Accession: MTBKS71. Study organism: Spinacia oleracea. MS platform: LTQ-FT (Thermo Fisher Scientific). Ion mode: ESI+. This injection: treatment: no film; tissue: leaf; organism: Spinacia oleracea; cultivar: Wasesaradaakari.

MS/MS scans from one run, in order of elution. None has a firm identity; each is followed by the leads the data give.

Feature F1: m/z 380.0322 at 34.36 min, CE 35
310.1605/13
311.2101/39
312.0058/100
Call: Reads as inorganic or metal-containing ion. A better scan would help confirm this. Confidence 0.78.

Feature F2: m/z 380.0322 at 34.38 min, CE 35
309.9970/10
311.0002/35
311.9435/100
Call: Reads as inorganic or metal-containing ion. A better scan would help confirm this. Confidence 0.78.

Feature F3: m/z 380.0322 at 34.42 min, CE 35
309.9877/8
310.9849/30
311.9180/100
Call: Reads as inorganic or metal-containing ion. A better scan would help confirm this. Confidence 0.78.

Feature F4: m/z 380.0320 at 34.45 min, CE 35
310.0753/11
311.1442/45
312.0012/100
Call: Reads as inorganic or metal-containing ion. A better scan would help confirm this. Confidence 0.78.

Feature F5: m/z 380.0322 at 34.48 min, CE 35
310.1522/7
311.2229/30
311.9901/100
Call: Reads as inorganic or metal-containing ion. A better scan would help confirm this. Confidence 0.78.

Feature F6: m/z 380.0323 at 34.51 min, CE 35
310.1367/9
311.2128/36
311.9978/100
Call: Reads as inorganic or metal-containing ion. A better scan would help confirm this. Confidence 0.78.

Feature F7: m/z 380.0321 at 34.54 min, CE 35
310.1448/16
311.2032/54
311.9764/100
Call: Reads as inorganic or metal-containing ion. A better scan would help confirm this. Confidence 0.78.

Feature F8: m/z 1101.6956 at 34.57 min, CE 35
339.2425/7 C22H31N2O+
391.2512/4
485.2255/17
486.1873/7
504.3307/5
514.2894/4
607.2725/11
632.1204/4
647.3405/20
665.2076/100
891.3522/5
892.3850/6
970.4125/3
1043.3628/19
1083.5161/25
Call: [M+H]+ of C60H92N8O11; a weak lead is Aureobasidin A, CCC(C)C1NC(=O)C2CCCN2C(=O)C(Cc2ccccc2)N(C)C(=O)C(Cc2ccccc2)NC(=O)C(C(C)C)N(C)C(=O)C(C(C)CC)OC(=O)C(C(C)(C)O)N(C)C(=O)C(CC(C)C)NC(=O)C(C(C)C)N(C)C1=O or something close to it. Confidence 0.52.
Candidates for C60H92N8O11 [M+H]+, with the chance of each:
  Aureobasidin A, CCC(C)C1NC(=O)C2CCCN2C(=O)C(Cc2ccccc2)N(C)C(=O)C(Cc2ccccc2)NC(=O)C(C(C)C)N(C)C(=O)C(C(C)CC)OC(=O)C(C(C)(C)O)N(C)C(=O)C(CC(C)C)NC(=O)C(C(C)C)N(C)C1=O (32%)
  CCC(C)C1OC(=O)C(C(C)(C)O)N(C)C(=O)C(CC(C)C)NC(=O)C(C(C)C)N(C)C(=O)C(CC(C)C)NC(=O)C2CCCN2C(=O)C(Cc2ccccc2)N(C)C(=O)C(Cc2ccccc2)NC(=O)C(C(C)C)N(C)C1=O (4%)
  something else (64%)

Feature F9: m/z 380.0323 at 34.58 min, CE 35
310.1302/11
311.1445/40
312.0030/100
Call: Reads as inorganic or metal-containing ion. A better scan would help confirm this. Confidence 0.78.

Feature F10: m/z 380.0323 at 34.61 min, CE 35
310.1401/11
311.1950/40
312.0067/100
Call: Reads as inorganic or metal-containing ion. A better scan would help confirm this. Confidence 0.78.

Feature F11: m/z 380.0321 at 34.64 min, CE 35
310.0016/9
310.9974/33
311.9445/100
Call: Reads as inorganic or metal-containing ion. A better scan would help confirm this. Confidence 0.78.

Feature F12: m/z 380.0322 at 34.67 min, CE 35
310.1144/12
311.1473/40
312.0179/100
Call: Reads as inorganic or metal-containing ion. A better scan would help confirm this. Confidence 0.78.

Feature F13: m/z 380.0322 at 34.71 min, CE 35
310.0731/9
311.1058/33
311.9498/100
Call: Reads as inorganic or metal-containing ion. A better scan would help confirm this. Confidence 0.78.

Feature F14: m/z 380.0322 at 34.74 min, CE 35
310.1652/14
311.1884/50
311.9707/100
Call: Reads as inorganic or metal-containing ion. A better scan would help confirm this. Confidence 0.78.

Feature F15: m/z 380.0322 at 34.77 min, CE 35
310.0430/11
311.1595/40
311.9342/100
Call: Reads as inorganic or metal-containing ion. A better scan would help confirm this. Confidence 0.78.

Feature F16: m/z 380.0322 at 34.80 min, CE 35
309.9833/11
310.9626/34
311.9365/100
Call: Reads as inorganic or metal-containing ion. A better scan would help confirm this. Confidence 0.78.

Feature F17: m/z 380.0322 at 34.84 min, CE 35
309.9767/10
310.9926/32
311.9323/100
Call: Reads as inorganic or metal-containing ion. A better scan would help confirm this. Confidence 0.78.

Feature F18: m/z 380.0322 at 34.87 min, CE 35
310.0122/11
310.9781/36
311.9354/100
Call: Reads as inorganic or metal-containing ion. A better scan would help confirm this. Confidence 0.78.

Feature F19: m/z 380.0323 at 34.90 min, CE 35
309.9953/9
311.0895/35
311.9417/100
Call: Reads as inorganic or metal-containing ion. A better scan would help confirm this. Confidence 0.78.
